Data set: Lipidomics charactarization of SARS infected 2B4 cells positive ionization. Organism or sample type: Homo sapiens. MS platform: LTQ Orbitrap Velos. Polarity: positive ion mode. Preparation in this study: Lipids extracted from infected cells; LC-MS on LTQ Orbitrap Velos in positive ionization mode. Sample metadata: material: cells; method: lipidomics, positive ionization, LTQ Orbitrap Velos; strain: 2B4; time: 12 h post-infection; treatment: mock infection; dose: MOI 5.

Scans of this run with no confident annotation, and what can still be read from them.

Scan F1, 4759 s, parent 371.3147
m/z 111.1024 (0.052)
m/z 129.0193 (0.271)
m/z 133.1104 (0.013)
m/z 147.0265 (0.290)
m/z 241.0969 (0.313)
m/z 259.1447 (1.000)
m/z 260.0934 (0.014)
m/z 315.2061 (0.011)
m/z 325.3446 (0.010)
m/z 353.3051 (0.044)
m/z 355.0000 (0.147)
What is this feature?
Composition C22H43O4+; not identified further. A better scan would help confirm this. Some main peaks are unassigned, so the spectrum may be mixed.

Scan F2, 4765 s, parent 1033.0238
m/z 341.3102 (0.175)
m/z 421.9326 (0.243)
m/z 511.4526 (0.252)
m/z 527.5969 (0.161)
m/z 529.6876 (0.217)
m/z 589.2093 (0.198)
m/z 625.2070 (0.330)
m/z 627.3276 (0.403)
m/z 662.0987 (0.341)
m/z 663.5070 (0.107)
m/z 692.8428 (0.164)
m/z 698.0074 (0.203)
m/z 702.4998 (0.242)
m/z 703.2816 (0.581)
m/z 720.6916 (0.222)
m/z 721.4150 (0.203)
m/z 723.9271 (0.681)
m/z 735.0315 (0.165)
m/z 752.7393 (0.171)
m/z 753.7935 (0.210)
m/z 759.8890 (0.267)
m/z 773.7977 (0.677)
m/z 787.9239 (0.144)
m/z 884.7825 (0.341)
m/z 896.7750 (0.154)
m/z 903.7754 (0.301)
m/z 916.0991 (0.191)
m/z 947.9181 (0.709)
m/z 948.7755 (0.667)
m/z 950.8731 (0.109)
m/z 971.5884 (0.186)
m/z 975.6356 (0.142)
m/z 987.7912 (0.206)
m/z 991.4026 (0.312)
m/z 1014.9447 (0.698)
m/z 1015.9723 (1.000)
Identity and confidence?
Ion formula probably C67H134NO5+.

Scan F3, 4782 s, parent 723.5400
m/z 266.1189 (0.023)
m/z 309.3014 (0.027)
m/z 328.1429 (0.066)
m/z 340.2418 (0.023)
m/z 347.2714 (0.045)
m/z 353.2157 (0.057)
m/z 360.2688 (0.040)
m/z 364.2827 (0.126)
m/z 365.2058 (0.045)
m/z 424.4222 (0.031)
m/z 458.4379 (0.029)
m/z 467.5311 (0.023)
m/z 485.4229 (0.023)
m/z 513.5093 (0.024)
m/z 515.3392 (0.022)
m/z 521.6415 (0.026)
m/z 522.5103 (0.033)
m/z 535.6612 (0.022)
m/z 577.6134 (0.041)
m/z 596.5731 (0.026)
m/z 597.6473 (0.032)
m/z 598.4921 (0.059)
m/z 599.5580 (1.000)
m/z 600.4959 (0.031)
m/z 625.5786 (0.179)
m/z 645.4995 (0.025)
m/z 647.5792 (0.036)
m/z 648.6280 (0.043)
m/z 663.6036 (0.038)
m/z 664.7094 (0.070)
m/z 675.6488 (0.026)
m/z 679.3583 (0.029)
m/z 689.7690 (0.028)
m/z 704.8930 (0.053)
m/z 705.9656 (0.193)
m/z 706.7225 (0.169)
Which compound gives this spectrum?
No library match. Tentative formulas, best first: C39H77N2NaO6P+, score 0.21.

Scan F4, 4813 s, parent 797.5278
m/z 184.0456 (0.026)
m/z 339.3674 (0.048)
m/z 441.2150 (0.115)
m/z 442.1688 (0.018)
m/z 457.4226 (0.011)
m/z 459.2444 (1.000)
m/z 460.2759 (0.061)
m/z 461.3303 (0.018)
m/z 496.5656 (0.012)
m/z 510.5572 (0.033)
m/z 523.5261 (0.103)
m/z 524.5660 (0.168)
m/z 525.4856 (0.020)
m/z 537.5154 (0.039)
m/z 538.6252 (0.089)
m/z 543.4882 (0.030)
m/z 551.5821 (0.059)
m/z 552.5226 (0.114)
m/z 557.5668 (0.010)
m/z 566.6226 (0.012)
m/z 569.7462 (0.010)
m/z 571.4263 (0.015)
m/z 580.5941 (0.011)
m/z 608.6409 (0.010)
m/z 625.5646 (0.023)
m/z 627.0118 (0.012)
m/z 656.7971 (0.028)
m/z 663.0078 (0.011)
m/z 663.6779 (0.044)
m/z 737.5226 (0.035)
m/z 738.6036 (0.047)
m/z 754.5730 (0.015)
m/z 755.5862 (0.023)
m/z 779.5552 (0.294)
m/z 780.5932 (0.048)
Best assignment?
Ion formula probably C42H79NaO10P+.

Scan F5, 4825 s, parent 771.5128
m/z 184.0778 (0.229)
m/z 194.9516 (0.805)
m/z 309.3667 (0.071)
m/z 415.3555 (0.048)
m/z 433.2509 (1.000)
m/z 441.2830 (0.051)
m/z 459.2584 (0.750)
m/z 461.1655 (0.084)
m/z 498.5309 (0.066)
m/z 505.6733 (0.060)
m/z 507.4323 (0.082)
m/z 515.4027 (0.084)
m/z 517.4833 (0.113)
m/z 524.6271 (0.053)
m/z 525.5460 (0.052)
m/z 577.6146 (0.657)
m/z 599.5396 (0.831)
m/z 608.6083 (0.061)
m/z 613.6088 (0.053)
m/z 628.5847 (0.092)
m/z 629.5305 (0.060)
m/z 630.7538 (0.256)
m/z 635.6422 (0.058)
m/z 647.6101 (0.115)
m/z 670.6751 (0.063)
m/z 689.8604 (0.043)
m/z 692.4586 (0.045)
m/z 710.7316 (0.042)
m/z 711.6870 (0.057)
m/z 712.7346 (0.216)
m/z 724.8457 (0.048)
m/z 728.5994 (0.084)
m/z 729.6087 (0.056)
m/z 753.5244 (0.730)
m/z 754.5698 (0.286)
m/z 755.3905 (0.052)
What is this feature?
Ion formula probably C40H77NaO10P+. A better scan would help confirm this.

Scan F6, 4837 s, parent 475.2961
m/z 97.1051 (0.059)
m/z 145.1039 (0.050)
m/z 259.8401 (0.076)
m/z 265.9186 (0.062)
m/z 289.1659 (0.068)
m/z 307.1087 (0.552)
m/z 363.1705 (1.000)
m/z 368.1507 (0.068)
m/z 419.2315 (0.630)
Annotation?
Ion formula probably C28H44O4P+. This spectrum alone may not be enough to confirm it.
Possible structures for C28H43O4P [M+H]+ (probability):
  bis(2,4-ditert-butylphenyl) hydrogen phosphate, CC(C)(C)c1ccc(OP(=O)(O)Oc2ccc(C(C)(C)C)cc2C(C)(C)C)c(C(C)(C)C)c1: 0.22
  bis(3,5-ditert-butyl-4-hydroxyphenyl)phosphinic acid, CC(C)(C)c1cc(P(=O)(O)c2cc(C(C)(C)C)c(O)c(C(C)(C)C)c2)cc(C(C)(C)C)c1O: 0.04
  CC(C)(C)c1cc(-c2cc(C(C)(C)C)cc(C(C)(C)C)c2OP(O)O)c(O)c(C(C)(C)C)c1: 0.03
  bis(3,5-ditert-butylphenyl) hydrogen phosphate, CC(C)(C)c1cc(OP(=O)(O)Oc2cc(C(C)(C)C)cc(C(C)(C)C)c2)cc(C(C)(C)C)c1: 0.03
  something else: 0.68
Peak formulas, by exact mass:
  307.1087 = C16H20O4P+
  363.1705 = C20H28O4P+

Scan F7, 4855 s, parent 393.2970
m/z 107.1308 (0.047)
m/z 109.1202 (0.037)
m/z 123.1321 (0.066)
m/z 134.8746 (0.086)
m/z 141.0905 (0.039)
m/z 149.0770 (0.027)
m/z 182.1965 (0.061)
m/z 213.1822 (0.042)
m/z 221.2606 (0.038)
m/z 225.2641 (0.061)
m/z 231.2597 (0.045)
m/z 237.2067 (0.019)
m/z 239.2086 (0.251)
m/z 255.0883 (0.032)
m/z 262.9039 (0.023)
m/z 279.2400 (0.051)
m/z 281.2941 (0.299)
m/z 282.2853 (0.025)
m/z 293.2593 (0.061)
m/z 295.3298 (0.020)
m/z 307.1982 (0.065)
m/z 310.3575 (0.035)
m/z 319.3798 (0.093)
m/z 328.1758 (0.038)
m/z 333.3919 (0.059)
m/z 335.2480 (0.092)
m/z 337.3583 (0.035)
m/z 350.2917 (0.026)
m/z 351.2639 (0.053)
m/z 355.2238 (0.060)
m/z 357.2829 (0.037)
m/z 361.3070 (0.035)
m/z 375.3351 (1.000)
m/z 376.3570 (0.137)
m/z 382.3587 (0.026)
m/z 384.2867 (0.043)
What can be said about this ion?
Ion formula probably C22H42NaO4+. A better scan would help confirm this.

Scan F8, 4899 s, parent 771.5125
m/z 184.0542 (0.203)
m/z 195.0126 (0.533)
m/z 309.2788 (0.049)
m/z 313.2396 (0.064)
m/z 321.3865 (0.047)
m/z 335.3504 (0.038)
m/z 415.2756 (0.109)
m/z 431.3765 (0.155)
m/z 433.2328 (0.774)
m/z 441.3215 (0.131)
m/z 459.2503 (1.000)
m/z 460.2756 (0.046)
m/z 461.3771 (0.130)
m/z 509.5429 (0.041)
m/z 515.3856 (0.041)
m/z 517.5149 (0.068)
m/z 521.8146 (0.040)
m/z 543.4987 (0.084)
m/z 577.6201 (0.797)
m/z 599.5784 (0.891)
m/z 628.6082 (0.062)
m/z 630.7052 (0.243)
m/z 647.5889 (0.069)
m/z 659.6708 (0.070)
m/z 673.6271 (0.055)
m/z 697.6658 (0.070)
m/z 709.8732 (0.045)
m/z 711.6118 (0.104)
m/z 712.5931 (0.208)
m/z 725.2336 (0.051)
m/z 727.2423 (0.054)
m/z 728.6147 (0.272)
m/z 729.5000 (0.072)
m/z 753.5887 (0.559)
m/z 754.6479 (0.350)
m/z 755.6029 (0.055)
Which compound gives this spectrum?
Ion formula probably C40H77NaO10P+.

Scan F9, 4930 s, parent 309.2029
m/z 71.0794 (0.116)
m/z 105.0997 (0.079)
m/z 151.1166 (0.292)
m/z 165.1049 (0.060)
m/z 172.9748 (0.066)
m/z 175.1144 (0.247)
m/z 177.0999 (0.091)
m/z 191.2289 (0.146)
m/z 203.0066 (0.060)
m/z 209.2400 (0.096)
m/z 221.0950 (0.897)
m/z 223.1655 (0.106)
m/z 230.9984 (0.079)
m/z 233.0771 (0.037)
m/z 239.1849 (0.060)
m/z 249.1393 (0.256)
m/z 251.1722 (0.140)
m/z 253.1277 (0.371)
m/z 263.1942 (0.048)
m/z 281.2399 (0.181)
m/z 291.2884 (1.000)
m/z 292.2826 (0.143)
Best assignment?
Ion formula probably C16H30NaO4+. A better scan would help confirm this. Some main peaks are unassigned, so the spectrum may be mixed.

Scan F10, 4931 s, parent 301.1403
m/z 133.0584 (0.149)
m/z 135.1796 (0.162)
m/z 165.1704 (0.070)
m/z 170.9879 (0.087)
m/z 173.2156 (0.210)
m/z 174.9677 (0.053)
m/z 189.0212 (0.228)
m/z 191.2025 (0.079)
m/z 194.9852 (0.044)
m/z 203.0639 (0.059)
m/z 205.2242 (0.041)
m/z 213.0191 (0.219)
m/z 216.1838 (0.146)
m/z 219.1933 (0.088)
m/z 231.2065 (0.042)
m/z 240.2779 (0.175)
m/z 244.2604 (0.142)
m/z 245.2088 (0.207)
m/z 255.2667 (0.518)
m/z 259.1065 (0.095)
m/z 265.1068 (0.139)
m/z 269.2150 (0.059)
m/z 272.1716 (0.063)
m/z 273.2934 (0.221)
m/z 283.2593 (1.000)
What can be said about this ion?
Ion formula probably C16H22NaO4+. Some main peaks are unassigned, so the spectrum may be mixed.

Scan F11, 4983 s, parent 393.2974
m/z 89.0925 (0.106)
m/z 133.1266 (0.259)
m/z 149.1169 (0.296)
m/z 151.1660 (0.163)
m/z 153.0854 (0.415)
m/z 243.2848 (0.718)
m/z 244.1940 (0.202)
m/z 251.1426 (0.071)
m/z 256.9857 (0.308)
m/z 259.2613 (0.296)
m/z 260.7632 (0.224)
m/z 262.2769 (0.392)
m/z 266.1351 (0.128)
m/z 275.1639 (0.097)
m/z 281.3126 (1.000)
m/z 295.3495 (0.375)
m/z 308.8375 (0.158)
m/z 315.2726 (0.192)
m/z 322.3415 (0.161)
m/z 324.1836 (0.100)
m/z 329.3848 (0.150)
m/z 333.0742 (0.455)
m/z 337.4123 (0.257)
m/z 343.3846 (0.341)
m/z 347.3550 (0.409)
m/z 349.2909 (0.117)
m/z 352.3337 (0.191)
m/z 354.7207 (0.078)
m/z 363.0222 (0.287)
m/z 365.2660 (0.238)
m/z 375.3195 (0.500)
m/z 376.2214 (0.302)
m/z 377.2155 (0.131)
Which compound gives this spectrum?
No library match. No confident formula. Precursor loses C2H4 to 365.2660. Small ions: 149.1169 C7H17O3+.

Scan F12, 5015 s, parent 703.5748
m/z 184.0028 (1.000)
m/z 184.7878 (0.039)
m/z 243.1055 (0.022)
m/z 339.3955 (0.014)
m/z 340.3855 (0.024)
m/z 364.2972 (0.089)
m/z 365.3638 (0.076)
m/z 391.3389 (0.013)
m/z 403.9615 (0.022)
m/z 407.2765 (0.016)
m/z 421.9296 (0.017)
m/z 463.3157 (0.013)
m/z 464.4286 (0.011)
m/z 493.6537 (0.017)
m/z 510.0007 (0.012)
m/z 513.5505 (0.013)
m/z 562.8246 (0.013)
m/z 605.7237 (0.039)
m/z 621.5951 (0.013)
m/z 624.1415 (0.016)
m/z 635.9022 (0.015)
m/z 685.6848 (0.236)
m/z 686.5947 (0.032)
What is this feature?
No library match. Tentative formulas, best first: C39H80N2O6P+, score 0.16.

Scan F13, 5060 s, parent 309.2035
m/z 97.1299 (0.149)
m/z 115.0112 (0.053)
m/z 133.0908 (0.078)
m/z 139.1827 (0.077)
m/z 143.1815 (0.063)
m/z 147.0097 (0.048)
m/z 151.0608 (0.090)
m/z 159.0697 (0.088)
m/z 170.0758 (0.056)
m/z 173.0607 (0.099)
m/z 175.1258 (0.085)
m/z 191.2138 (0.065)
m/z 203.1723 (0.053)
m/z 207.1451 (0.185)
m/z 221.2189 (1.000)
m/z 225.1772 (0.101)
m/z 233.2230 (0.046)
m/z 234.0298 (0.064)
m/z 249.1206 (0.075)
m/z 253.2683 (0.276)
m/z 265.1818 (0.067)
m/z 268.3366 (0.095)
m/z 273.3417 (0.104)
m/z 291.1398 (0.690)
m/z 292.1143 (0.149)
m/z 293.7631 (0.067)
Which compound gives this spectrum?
Ion formula probably C16H30NaO4+. A better scan would help confirm this. Some main peaks are unassigned, so the spectrum may be mixed.

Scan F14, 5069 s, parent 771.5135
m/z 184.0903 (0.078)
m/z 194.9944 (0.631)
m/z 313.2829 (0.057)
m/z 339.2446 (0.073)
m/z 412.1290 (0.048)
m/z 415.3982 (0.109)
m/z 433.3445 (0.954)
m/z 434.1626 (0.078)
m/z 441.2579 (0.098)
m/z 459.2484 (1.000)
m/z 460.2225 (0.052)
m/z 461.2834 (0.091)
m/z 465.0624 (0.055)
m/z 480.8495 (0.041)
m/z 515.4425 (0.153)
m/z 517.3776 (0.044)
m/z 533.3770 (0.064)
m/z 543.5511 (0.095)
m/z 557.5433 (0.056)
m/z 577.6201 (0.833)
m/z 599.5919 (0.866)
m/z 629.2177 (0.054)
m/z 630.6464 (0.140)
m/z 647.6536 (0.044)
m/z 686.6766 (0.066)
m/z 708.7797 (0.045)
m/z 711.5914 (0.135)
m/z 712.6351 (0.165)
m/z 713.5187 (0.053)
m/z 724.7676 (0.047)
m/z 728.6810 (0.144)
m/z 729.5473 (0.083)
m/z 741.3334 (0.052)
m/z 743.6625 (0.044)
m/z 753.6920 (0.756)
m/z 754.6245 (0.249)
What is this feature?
Ion formula probably C40H77NaO10P+.

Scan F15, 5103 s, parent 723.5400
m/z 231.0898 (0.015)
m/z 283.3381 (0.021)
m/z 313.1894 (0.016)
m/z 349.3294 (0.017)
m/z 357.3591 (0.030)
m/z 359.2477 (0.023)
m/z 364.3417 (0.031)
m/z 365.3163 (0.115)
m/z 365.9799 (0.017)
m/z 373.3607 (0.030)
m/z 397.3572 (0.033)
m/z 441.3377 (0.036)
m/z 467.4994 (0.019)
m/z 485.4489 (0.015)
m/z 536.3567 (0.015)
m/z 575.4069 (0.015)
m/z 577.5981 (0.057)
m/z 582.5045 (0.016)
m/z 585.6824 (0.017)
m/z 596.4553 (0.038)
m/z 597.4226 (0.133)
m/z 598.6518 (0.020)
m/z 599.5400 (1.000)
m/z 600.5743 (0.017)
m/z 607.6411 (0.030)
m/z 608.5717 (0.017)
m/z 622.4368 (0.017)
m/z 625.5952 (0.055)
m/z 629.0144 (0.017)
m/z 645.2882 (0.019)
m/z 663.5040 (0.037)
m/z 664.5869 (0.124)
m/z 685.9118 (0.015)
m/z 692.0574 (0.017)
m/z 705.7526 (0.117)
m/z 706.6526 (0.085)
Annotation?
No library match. Tentative formulas, best first: C39H77N2NaO6P+, score 0.19.

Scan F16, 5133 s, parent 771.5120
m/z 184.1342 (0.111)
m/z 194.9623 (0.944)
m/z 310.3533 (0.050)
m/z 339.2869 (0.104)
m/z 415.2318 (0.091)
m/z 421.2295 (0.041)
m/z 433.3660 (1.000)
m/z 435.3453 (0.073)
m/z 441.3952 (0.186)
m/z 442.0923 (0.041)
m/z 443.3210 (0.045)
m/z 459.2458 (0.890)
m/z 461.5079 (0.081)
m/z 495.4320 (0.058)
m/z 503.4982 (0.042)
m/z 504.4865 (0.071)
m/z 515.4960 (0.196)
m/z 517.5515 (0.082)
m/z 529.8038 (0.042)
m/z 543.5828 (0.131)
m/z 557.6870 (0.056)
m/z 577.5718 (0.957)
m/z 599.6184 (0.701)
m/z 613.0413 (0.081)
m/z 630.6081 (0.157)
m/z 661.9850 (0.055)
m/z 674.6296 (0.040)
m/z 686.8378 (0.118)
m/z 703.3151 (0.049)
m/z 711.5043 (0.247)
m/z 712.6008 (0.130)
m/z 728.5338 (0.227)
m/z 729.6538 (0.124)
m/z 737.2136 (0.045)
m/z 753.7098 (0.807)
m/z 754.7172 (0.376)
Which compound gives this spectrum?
Ion formula probably C40H77NaO10P+.
